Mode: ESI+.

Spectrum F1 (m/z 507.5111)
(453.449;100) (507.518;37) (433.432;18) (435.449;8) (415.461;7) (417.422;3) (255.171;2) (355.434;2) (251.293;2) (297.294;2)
Ion formula probably C34H67O2+. This scan alone may not settle the call. Some main peaks are unassigned, so the spectrum may be mixed. Elutes at 4040 s.

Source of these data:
Organism or sample type: Mus musculus
Instrument: LTQ Orbitrap Velos
Preparation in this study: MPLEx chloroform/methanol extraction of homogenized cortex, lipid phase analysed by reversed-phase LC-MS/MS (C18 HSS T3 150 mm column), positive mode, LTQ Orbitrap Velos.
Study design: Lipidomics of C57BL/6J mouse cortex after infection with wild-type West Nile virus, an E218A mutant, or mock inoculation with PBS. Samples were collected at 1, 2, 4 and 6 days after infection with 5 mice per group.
Treatment: mock (PBS)
Strain: C57BL/6J
Method: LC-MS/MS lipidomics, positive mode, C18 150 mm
Time: 1 days
Material: brain cortex
Extract: MPLEx chloroform/methanol, lipid phase
Project: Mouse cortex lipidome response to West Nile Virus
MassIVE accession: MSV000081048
